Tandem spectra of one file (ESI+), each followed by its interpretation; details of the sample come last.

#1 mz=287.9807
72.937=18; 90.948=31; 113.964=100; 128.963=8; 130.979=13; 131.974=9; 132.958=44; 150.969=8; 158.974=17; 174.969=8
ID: Reads as inorganic or metal-containing ion. Confidence 0.80. Elutes at 63 s.

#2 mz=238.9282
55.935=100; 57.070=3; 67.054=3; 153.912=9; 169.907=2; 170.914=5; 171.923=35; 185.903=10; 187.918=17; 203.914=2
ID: Reads as inorganic or metal-containing ion. Confidence 0.80. Elutes at 70 s.

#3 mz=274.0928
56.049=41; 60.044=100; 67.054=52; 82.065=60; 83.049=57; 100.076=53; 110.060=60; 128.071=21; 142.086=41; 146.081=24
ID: Tentative composition C11H16NO7+. Confidence 0.50. Elutes at 79 s.
Peak formulas, by exact mass: 56.049 C3H6N+; 60.044 C2H6NO+; 67.054 C5H7+; 82.065 C5H8N+; 83.049 C5H7O+; 100.076 C5H10NO+; 110.060 C6H8NO+; 128.071 C6H10NO2+; 142.086 C7H12NO2+; 146.081 C6H12NO3+

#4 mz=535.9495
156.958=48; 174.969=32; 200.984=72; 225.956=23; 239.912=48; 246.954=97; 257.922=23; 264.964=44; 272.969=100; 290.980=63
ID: Reads as inorganic or metal-containing ion. Confidence 0.65. Elutes at 55 s.

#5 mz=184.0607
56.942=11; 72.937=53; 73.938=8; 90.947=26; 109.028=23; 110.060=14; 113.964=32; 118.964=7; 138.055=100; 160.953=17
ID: Ion formula C8H10NO4+; adduct and structure open. Some main peaks are unassigned, so the spectrum may be mixed. Elutes at 84 s.

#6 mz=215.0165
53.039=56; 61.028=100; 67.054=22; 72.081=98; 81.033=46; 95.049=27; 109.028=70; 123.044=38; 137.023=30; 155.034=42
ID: Small ions: 61.028 C2H5O2+. Elutes at 60 s.

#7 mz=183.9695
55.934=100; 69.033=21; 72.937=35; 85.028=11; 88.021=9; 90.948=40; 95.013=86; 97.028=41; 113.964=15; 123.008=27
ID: Reads as inorganic or metal-containing ion. This scan alone may not settle the call. Confidence 0.78. Elutes at 59 s.

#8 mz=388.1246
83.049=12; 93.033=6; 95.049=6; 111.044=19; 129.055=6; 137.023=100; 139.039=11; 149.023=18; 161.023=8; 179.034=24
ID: Tentative composition C16H22NO10+. Confidence 0.51. Elutes at 91 s.
Peak formulas, by exact mass: 83.049 C5H7O+; 93.033 C6H5O+; 95.049 C6H7O+; 111.044 C6H7O2+; 129.055 C6H9O3+; 137.023 C7H5O3+; 139.039 C7H7O3+; 149.023 C8H5O3+; 161.023 C9H5O3+; 179.034 C9H7O4+

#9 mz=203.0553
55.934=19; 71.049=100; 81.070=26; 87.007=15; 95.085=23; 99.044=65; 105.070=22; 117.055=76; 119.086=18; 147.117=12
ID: Ion C8H11O6+, likely [M+H]+ of C8H10O6; structure open. Confidence 0.82. Elutes at 84 s.
Peak formulas, by exact mass: 71.049 C4H7O+; 81.070 C6H9+; 87.007 C3H3O3+; 99.044 C5H7O2+; 117.055 C5H9O3+

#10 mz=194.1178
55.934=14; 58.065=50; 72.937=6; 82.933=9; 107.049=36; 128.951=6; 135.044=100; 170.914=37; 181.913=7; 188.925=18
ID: [M]+ of C11H16NO2; best candidate, uncertain: (4-carboxyphenyl)methyl-trimethylazanium, C[N+](C)(C)Cc1ccc(C(=O)O)cc1. Confidence 0.64. Elutes at 69 s.
Possible structures for C11H16NO2 [M]+ (probability): (4-carboxyphenyl)methyl-trimethylazanium, C[N+](C)(C)Cc1ccc(C(=O)O)cc1: 0.64; (3-carboxyphenyl)methyl-trimethylazanium, C[N+](C)(C)Cc1cccc(C(=O)O)c1: 0.03; something else: 0.33
Peak formulas, by exact mass: 58.065 C3H8N+; 107.049 C7H7O+; 135.044 C8H7O2+

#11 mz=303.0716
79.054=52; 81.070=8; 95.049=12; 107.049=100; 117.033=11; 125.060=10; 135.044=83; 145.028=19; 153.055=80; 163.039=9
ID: Ion C12H15O9+, likely [M+H]+ of C12H14O9; structure open. Confidence 0.81. Elutes at 96 s.
Peak formulas, by exact mass: 79.054 C6H7+; 81.070 C6H9+; 95.049 C6H7O+; 107.049 C7H7O+; 117.033 C8H5O+; 125.060 C7H9O2+; 135.044 C8H7O2+; 145.028 C9H5O2+; 153.055 C8H9O3+; 163.039 C9H7O3+

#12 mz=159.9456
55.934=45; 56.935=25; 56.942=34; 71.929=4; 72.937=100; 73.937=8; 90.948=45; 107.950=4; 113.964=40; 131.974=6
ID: Reads as inorganic or metal-containing ion. Confidence 0.80. Elutes at 65 s.

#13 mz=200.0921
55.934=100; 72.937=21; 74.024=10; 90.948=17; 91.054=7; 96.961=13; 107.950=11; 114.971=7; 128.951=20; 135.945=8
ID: Tentative composition C9H14NO4+. This ion alone may not settle the call. Some main peaks are unassigned, so the spectrum may be mixed. Elutes at 94 s.

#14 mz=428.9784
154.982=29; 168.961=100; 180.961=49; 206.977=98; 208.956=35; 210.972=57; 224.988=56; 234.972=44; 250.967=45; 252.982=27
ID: Reads as inorganic or metal-containing ion. Confidence 0.65. Elutes at 55 s.

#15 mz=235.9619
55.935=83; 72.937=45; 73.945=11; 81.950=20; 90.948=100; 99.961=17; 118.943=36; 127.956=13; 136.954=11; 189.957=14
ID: Reads as inorganic or metal-containing ion. Confidence 0.65. Elutes at 73 s.

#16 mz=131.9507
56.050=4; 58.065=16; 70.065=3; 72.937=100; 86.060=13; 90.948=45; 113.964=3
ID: Likely iron adduct ion: FeC2H4O3+. Confidence 0.97. Elutes at 66 s.

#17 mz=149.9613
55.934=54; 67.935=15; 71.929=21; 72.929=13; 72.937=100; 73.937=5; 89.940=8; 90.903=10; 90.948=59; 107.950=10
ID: Reads as inorganic or metal-containing ion. Confidence 0.80. Elutes at 68 s.

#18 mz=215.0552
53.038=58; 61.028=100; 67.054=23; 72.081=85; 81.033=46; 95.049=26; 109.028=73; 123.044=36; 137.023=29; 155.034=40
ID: Ion C9H11O6+, likely [M+H]+ of C9H10O6; structure open. Confidence 0.89. Elutes at 60 s.
Peak formulas, by exact mass: 53.038 C4H5+; 61.028 C2H5O2+; 67.054 C5H7+; 81.033 C5H5O+; 95.049 C6H7O+; 109.028 C6H5O2+; 123.044 C7H7O2+; 137.023 C7H5O3+; 155.034 C7H7O4+

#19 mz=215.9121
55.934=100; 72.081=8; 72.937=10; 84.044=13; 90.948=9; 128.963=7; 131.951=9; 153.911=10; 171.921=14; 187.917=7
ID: Reads as inorganic or metal-containing ion. Confidence 0.80. Elutes at 63 s.

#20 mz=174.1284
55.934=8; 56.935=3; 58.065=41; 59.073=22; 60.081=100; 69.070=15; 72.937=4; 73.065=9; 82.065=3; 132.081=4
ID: Ion C12H16N+, likely [M+H]+ of C12H15N; structure open. Confidence 0.82. Elutes at 88 s.
Peak formulas, by exact mass: 58.065 C3H8N+; 60.081 C3H10N+; 69.070 C5H9+

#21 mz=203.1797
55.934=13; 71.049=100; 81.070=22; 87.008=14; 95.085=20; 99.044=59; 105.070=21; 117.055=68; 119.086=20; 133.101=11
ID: Tentative composition C15H23+. Some main peaks are unassigned, so the spectrum may be mixed. Elutes at 85 s.

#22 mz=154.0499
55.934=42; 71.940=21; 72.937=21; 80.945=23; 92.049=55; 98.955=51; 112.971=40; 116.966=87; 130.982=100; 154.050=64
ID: Ion C7H8NO3+, likely [M+H]+ of C7H7NO3; structure open. Some main peaks are unassigned, so the spectrum may be mixed. Elutes at 58 s.

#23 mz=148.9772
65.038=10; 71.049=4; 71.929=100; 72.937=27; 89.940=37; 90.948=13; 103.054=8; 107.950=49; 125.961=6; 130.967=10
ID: Reads as inorganic or metal-containing ion. Confidence 0.80. Elutes at 74 s.

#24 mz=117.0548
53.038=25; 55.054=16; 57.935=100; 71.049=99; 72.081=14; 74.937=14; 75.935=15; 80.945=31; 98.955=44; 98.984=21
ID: Ion C5H9O3+, likely [M+H]+ of C5H8O3; structure open. Some main peaks are unassigned, so the spectrum may be mixed. Elutes at 84 s.

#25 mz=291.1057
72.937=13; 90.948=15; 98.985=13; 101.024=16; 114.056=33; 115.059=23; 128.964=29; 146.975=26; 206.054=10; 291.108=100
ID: Small ions: 101.024 C4H5O3+. Elutes at 54 s.

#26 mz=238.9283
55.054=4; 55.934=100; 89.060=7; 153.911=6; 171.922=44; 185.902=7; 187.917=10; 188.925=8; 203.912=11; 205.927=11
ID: Reads as inorganic or metal-containing ion. Confidence 0.80. Elutes at 93 s.

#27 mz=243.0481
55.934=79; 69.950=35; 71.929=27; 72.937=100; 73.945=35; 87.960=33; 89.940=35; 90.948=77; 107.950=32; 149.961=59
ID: Reads as inorganic or metal-containing ion. Confidence 0.65. Elutes at 84 s.

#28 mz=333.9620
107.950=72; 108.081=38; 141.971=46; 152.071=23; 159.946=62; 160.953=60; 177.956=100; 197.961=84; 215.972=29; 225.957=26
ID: Reads as inorganic or metal-containing ion. Confidence 0.80. Elutes at 55 s.

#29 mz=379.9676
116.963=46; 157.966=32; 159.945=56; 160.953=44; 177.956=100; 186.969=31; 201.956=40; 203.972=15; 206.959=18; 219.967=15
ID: Reads as inorganic or metal-containing ion. Confidence 0.80. Elutes at 56 s.

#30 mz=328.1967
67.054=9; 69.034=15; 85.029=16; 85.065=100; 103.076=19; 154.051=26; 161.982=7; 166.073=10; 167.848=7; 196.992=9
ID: Candidate ion formulas, none certain: C13H30NO8+, score 0.57. If right, neutral C13H26O8, [M+NH4]+. If C13H30NO8+: fragment formulas: 103.076 C5H11O2+, 85.065 C5H9O+, 85.029 C4H5O2+, 69.034 C4H5O+, 67.054 C5H7+. Elutes at 60 s.

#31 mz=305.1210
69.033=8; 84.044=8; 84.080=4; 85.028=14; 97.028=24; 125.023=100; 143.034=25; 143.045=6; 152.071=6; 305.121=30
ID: Candidate ion formulas, none certain: C11H22NaO8+, score 0.38; C17H21O3S+, score 0.23. Small ions: 152.071 C8H10NO2+, 143.045 C5H7N2O3+, 143.034 C6H7O4+, 125.023 C6H5O3+, 97.028 C5H5O2+, 85.028 C4H5O2+, 84.044 C4H6NO+, 69.033 C4H5O+. Elutes at 60 s.

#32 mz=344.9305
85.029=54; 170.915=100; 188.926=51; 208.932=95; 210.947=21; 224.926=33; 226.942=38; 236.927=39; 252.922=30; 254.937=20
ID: Reads as inorganic or metal-containing ion. Confidence 0.65. Elutes at 55 s.

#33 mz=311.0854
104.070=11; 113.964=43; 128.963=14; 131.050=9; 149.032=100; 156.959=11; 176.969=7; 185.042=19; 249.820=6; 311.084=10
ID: Mass differences fit C6H10O5 to 149.032. Small ions: 104.070 C4H10NO2+. Elutes at 61 s.

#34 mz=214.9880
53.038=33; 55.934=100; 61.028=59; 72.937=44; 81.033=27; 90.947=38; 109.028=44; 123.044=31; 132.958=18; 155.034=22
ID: No confident match or formula. Elutes at 69 s.

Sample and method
Source: Piper
Mass spectrometer: Orbitrap ID-X
Preparation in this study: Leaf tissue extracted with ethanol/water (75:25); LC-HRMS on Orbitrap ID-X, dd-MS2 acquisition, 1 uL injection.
Extract: ethanol/water 75:25
Method: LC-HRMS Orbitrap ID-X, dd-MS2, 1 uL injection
Material: leaf
Data set: Piper Plants LC-HRMS Screening
Tags: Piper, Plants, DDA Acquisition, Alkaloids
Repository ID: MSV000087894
